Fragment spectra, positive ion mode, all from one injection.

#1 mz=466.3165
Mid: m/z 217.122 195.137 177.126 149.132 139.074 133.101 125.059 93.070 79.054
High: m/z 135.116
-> Likely formula C26H40O6 ([M+NH4]+, ion C26H44NO6+). Confidence 0.89.
Annotated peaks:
m/z 79.054 C6H7+
m/z 93.070 C7H9+
m/z 125.059 C7H9O2+
m/z 133.101 C10H13+
m/z 135.116 C10H15+
m/z 139.074 C8H11O2+
m/z 149.132 C11H17+
m/z 177.126 C12H17O+
m/z 195.137 C12H19O2+
m/z 217.122 C14H17O2+

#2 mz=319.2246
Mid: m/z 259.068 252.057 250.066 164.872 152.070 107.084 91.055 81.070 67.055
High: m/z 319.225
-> Low-mass fragments fit 81.070 C6H9+, 67.055 C5H7+. No confident formula. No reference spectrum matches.

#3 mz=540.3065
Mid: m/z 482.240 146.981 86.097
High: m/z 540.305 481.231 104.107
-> Likely formula C26H48NO7P ([M+Na]+, ion C26H48NNaO7P+). Likely class: Glycerophospholipids. Confidence 0.99.
Annotated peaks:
m/z 86.097 C5H12N+
m/z 104.107 C5H14NO+
m/z 146.981 C2H5NaO4P+
m/z 481.231 C23H39NaO7P+ (loss of C3H9N)
m/z 540.305 C26H48NNaO7P+ (precursor)

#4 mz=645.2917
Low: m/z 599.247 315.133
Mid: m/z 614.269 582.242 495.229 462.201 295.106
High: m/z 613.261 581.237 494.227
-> Tentative composition C35H41N4O8+. Likely class: Tetrapyrroles and derivatives. Confidence 0.62.
Annotated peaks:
m/z 295.106 C17H15N2O3+
m/z 315.133 C17H19N2O4+
m/z 462.201 C26H28N3O5+
m/z 494.227 C27H32N3O6+
m/z 581.237 C33H33N4O6+ (loss of C2H8O2)
m/z 599.247 C33H35N4O7+ (loss of C2H6O)

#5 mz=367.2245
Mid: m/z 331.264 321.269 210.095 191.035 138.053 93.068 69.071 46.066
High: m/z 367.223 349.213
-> Tentative composition C22H32NaO3+.

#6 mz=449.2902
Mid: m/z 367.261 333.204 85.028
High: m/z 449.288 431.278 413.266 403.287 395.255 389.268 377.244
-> Tentative composition C26H41O6+. Confidence 0.88.
Annotated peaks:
m/z 85.028 C4H5O2+
m/z 333.204 C20H29O4+
m/z 367.261 C25H35O2+ (loss of CH6O4)
m/z 389.268 C24H37O4+ (loss of C2H4O2)
m/z 413.266 C26H37O4+ (loss of 2 H2O)
m/z 431.278 C26H39O5+ (loss of H2O)
m/z 449.288 C26H41O6+ (precursor)

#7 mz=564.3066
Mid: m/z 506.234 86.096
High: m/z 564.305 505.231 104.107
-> Tentatively the lipid LPC 20:5 (C28H48NO7P, [M+Na]+). Confidence 0.70.
Annotated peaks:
m/z 86.096 C5H12N+
m/z 104.107 C5H14NO+
m/z 505.231 C25H39NaO7P+ (loss of C3H9N)
m/z 564.305 C28H48NNaO7P+ (precursor)

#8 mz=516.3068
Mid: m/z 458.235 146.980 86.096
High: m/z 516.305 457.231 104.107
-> Precursor loses C3H9N to 457.231. Low-mass fragments fit 104.107 C5H14NO+, 86.096 C5H12N+. Often a marker: 104.107 (choline); isomers are possible. Candidate ion formulas, none certain: C28H42N3O6+ (79% of fragment height). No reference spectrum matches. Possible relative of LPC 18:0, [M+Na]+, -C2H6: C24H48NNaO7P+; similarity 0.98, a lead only.

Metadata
Sample origin: Homo sapiens
Acquired on: 6545 Q-TOF LC/MS
Study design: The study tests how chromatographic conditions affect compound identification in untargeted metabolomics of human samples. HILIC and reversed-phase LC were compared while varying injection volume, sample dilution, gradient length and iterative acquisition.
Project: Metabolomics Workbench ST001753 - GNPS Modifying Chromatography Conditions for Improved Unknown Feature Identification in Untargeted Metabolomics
Tags: GNPS
